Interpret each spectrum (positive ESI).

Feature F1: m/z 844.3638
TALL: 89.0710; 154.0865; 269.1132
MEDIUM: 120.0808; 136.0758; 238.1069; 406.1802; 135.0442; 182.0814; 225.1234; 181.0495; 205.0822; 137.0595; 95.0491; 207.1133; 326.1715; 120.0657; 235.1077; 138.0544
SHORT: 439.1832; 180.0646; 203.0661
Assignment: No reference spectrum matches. No confident formula. By mass alone: 120.0808 C8H10N+, 120.0657 C4H10NO3+, 89.0710 C3H9N2O+. Possible markers: 120.0808 (phenylalanine immonium). It comes off at 0.7 min.

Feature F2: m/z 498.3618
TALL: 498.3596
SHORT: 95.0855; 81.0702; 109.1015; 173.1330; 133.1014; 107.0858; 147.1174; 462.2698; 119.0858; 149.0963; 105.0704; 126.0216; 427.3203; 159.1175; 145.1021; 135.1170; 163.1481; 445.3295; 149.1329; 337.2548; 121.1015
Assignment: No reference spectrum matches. Candidate ion formulas, none certain: C28H52NO4S+, score 0.67. The first would be C28H51NO4S as [M+H]+. Assuming C28H52NO4S+: peaks explained: 337.2548 C21H37OS+, 173.1330 C13H17+, 163.1481 C12H19+, 159.1175 C12H15+, 149.1329 C11H17+, 149.0963 C10H13O+, 147.1174 C11H15+, 145.1021 C11H13+, 135.1170 C10H15+, 133.1014 C10H13+, 126.0216 C2H8NO3S+, 119.0858 C9H11+, 109.1015 C8H13+, 107.0858 C8H11+, 105.0704 C8H9+, 95.0855 C7H11+, 81.0702 C6H9+. It comes off at 4.7 min.

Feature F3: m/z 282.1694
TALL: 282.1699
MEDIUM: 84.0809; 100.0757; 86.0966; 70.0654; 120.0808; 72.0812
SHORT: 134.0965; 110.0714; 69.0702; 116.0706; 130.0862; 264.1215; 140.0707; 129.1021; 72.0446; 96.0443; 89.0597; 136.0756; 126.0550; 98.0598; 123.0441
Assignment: Likely formula C15H23NO4 ([M+H]+, ion C15H24NO4+). (p = 0.73). It comes off at 1.8 min.
Peaks:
282.1699 C15H24NO4+ (precursor)
140.0707 C7H10NO2+
136.0756 C8H10NO+
134.0965 C9H12N+
130.0862 C6H12NO2+
126.0550 C6H8NO2+
123.0441 C7H7O2+
120.0808 C8H10N+
116.0706 C5H10NO2+
100.0757 C5H10NO+
98.0598 C5H8NO+
96.0443 C5H6NO+
86.0966 C5H12N+
84.0809 C5H10N+
72.0812 C4H10N+
72.0446 C3H6NO+
70.0654 C4H8N+
69.0702 C5H9+

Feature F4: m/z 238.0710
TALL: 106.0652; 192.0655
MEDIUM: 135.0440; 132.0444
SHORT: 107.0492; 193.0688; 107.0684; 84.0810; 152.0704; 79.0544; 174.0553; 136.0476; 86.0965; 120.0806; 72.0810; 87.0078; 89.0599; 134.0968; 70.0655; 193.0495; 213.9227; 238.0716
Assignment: Likely 3-[[carboxy(phenyl)methyl]amino]-3-oxopropanoic acid, O=C(O)CC(=O)NC(C(=O)O)c1ccccc1 (C11H11NO5, [M+H]+). Class: Carboxylic acids and derivatives. (p = 0.72). It comes off at 1.6 min.
Peaks:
238.0716 C11H12NO5+ (precursor)
192.0655 C10H10NO3+
152.0704 C8H10NO2+ from *NC(C(=O)O)c1ccccc1
135.0440 C8H7O2+ from *C(C(=O)O)c1ccccc1
132.0444 C8H6NO+
107.0492 C7H7O+
106.0652 C7H8N+
79.0544 C6H7+ from *c1ccccc1
Chance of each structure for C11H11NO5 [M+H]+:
3-[[carboxy(phenyl)methyl]amino]-3-oxopropanoic acid, O=C(O)CC(=O)NC(C(=O)O)c1ccccc1 0.72
other 0.28

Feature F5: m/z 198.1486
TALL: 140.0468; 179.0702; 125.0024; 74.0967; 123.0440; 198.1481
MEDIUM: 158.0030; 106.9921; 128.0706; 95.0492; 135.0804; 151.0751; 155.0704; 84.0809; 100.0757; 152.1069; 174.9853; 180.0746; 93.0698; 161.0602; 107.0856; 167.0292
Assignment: Tentative composition C11H20NO2+. Some main peaks are unassigned, so the spectrum may be mixed. It comes off at 1.9 min.

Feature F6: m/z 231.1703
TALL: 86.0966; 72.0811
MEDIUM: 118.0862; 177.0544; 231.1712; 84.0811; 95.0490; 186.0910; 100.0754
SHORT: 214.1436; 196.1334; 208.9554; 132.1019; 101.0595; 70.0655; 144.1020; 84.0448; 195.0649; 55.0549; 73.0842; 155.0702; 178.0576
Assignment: Tentatively ValylIsoleucine, CCC(C)C(NC(=O)C(N)C(C)C)C(=O)O or a related isomer (C11H22N2O3, [M+H]+). Class: Carboxylic acids and derivatives. (p = 0.50). It comes off at 1.4 min.
Peaks:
231.1712 C11H23N2O3+ (precursor)
214.1436 C11H20NO3+
196.1334 C11H18NO2+
144.1020 C7H14NO2+
132.1019 C6H14NO2+
118.0862 C5H12NO2+
101.0595 C5H9O2+
100.0754 C5H10NO+
95.0490 C6H7O+
86.0966 C5H12N+
84.0811 C5H10N+
84.0448 C4H6NO+
72.0811 C4H10N+
70.0655 C4H8N+

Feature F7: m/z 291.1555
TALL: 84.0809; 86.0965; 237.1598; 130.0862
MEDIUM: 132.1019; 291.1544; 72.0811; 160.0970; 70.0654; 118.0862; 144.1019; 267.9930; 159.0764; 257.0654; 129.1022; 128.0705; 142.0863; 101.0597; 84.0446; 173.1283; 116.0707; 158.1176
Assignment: Likely formula C12H22N2O6 ([M+H]+, ion C12H23N2O6+). Class: Carboxylic acids and derivatives. (p = 0.84). It comes off at 0.4 min.
Peaks:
291.1544 C12H23N2O6+ (precursor)
173.1283 C8H17N2O2+
160.0970 C7H14NO3+
159.0764 C6H11N2O3+
158.1176 C8H16NO2+
144.1019 C7H14NO2+
142.0863 C7H12NO2+
132.1019 C6H14NO2+
130.0862 C6H12NO2+
129.1022 C6H13N2O+
128.0705 C6H10NO2+
118.0862 C5H12NO2+
116.0707 C5H10NO2+
101.0597 C5H9O2+
86.0965 C5H12N+
84.0809 C5H10N+
84.0446 C4H6NO+
72.0811 C4H10N+
70.0654 C4H8N+

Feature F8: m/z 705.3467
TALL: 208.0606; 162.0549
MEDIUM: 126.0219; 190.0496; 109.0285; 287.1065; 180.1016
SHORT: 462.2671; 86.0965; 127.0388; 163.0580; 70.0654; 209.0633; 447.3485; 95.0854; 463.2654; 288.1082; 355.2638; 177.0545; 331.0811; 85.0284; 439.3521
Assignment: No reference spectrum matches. No confident formula. By mass alone: 86.0965 C5H12N+, 70.0654 C4H8N+. It comes off at 3.7 min.

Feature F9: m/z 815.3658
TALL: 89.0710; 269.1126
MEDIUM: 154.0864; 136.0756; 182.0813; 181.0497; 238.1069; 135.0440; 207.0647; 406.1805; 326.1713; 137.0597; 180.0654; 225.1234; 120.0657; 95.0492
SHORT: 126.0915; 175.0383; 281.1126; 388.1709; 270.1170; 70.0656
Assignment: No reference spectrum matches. No confident formula. By mass alone: 120.0657 C4H10NO3+, 89.0710 C3H9N2O+. It comes off at 1.9 min.

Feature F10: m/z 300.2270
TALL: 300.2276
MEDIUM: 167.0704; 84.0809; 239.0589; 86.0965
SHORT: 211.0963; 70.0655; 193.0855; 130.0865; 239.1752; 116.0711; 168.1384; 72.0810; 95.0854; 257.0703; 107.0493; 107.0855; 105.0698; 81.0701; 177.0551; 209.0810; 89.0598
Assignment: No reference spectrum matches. No confident formula. By mass alone: 116.0711 C5H10NO2+, 107.0855 C8H11+, 95.0854 C7H11+, 89.0598 C4H9O2+, 86.0965 C5H12N+, 84.0809 C5H10N+, 81.0701 C6H9+, 72.0810 C4H10N+, 70.0655 C4H8N+. Possible markers: 89.0598 (polyethylene glycol unit), 86.0965 (leucine or isoleucine immonium), 84.0809 (lysine or pipecolate immonium). It comes off at 2.3 min.

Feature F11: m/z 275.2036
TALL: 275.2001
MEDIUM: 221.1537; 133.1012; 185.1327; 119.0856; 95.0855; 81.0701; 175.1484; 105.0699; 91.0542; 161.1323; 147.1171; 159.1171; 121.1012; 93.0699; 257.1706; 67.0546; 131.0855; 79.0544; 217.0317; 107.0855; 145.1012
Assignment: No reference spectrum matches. No confident formula. By mass alone: 67.0546 C5H7+. It comes off at 3.7 min.

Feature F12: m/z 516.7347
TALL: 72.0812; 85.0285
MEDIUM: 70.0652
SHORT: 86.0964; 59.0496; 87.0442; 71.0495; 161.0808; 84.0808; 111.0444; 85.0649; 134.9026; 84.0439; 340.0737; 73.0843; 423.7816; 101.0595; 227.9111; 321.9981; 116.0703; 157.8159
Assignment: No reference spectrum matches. No confident formula. By mass alone: 87.0442 C4H7O2+, 86.0964 C5H12N+, 85.0285 C4H5O2+, 84.0808 C5H10N+, 72.0812 C4H10N+, 70.0652 C4H8N+, 59.0496 C3H7O+. It comes off at 0.9 min.

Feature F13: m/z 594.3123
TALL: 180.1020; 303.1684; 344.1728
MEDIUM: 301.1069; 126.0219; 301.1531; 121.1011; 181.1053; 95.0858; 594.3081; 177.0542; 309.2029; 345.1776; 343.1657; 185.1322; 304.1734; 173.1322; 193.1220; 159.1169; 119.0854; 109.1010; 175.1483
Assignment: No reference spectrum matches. No confident formula. By mass alone: 173.1322 C13H17+, 159.1169 C12H15+, 119.0854 C9H11+, 109.1010 C8H13+, 95.0858 C7H11+. It comes off at 4.0 min.

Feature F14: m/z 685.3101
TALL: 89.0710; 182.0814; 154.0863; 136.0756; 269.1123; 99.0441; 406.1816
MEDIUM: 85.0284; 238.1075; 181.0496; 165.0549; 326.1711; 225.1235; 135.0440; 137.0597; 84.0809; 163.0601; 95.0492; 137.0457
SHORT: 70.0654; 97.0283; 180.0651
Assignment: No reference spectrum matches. No confident formula. By mass alone: 89.0710 C3H9N2O+, 85.0284 C4H5O2+, 84.0809 C5H10N+, 70.0654 C4H8N+. Possible markers: 84.0809 (lysine or pipecolate immonium). It comes off at 0.4 min.

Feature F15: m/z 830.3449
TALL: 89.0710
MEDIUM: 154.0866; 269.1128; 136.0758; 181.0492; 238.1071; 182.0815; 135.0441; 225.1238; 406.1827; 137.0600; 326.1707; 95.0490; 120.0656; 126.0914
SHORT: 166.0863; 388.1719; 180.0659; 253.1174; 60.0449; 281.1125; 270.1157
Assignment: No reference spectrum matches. No confident formula. By mass alone: 120.0656 C4H10NO3+, 89.0710 C3H9N2O+, 60.0449 C2H6NO+. It comes off at 1.5 min.

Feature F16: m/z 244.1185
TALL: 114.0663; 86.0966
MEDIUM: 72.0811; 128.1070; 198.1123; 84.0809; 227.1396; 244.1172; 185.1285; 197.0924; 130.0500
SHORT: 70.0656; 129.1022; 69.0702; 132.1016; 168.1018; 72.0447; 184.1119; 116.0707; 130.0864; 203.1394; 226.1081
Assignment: Tentative composition C11H18NO5+. Class: Carboxylic acids and derivatives. (p = 0.60). It comes off at 1.0 min.
Peaks:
244.1172 C11H18NO5+ (precursor)
198.1123 C10H16NO3+
168.1018 C9H14NO2+
132.1016 C6H14NO2+
130.0500 C5H8NO3+
128.1070 C7H14NO+
86.0966 C5H12N+
84.0809 C5H10N+
72.0811 C4H10N+
72.0447 C3H6NO+
70.0656 C4H8N+
69.0702 C5H9+

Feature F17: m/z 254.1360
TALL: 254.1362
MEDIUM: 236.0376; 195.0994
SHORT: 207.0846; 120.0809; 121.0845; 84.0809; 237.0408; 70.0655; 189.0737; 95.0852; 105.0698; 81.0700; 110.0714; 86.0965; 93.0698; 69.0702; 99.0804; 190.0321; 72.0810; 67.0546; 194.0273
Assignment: Tentative composition C11H21NNaO4+. Another ion of the same compound would help confirm this. It comes off at 2.1 min.

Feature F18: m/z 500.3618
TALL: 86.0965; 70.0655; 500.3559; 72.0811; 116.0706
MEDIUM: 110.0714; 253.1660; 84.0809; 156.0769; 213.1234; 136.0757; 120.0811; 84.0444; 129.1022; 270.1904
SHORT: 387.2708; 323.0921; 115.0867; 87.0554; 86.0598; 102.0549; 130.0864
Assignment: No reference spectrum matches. No confident formula. By mass alone: 120.0811 C8H10N+, 116.0706 C5H10NO2+, 115.0867 C5H11N2O+, 87.0554 C3H7N2O+, 86.0965 C5H12N+, 86.0598 C4H8NO+, 84.0809 C5H10N+, 84.0444 C4H6NO+, 72.0811 C4H10N+, 70.0655 C4H8N+. Possible markers: 86.0965 (leucine or isoleucine immonium), 84.0809 (lysine or pipecolate immonium), 70.0655 (proline immonium). It comes off at 2.1 min.

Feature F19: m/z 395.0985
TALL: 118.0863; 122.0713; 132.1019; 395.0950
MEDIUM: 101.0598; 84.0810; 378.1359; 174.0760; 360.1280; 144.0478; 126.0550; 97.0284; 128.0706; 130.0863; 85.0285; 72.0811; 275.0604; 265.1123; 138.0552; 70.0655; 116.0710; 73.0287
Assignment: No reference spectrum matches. No confident formula. By mass alone: 118.0863 C5H12NO2+, 116.0710 C5H10NO2+, 85.0285 C4H5O2+, 84.0810 C5H10N+, 73.0287 C3H5O2+, 72.0811 C4H10N+, 70.0655 C4H8N+. Possible markers: 84.0810 (lysine or pipecolate immonium). It comes off at 0.3 min.

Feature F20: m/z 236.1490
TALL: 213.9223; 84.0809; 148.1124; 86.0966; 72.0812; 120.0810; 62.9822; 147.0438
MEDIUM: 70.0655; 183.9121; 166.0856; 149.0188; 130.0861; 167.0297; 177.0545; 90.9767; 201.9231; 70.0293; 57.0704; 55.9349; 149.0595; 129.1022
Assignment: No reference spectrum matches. No confident formula. By mass alone: 148.1124 C10H14N+, 86.0966 C5H12N+, 84.0809 C5H10N+, 72.0812 C4H10N+, 70.0655 C4H8N+, 57.0704 C4H9+. Possible markers: 86.0966 (leucine or isoleucine immonium), 84.0809 (lysine or pipecolate immonium), 70.0655 (proline immonium). It comes off at 1.3 min.

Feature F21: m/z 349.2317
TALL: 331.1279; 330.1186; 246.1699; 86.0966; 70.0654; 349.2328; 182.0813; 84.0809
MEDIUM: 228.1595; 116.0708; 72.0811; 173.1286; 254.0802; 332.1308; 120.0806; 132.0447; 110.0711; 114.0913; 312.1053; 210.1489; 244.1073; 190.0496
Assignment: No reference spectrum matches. No confident formula. By mass alone: 120.0806 C8H10N+, 116.0708 C5H10NO2+, 86.0966 C5H12N+, 84.0809 C5H10N+, 72.0811 C4H10N+, 70.0654 C4H8N+. Possible markers: 120.0806 (phenylalanine immonium), 86.0966 (leucine or isoleucine immonium), 84.0809 (lysine or pipecolate immonium). It comes off at 1.8 min.

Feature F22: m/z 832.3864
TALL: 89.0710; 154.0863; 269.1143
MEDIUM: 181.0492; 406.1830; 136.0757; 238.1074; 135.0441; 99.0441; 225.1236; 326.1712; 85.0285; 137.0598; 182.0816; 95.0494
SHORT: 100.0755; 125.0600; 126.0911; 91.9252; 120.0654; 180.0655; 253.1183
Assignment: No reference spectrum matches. No confident formula. By mass alone: 120.0654 C4H10NO3+, 89.0710 C3H9N2O+, 85.0285 C4H5O2+. It comes off at 1.4 min.

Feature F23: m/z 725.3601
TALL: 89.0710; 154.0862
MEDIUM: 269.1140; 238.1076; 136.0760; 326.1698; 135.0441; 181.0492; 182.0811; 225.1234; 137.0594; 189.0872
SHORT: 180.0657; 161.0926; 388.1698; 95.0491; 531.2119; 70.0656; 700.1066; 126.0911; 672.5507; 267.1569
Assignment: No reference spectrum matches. No confident formula. By mass alone: 89.0710 C3H9N2O+, 70.0656 C4H8N+. It comes off at 0.7 min.

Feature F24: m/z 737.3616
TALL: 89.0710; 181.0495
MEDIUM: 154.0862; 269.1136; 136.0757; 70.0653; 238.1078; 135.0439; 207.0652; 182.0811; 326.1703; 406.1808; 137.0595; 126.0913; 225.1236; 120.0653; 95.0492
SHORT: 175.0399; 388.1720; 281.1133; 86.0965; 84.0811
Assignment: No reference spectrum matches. No confident formula. By mass alone: 120.0653 C4H10NO3+, 89.0710 C3H9N2O+, 86.0965 C5H12N+, 84.0811 C5H10N+, 70.0653 C4H8N+. Possible markers: 70.0653 (proline immonium). It comes off at 1.7 min.

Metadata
Organism or sample type: Mus musculus
Acquired on: Q Exactive
Study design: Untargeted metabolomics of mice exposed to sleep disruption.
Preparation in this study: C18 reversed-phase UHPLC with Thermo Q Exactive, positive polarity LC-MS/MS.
Strain: C57BL/6N
Method: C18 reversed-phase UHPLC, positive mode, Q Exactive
Treatment: sleep disruption (group not specified)
Study: ONR MouseStudy
Repository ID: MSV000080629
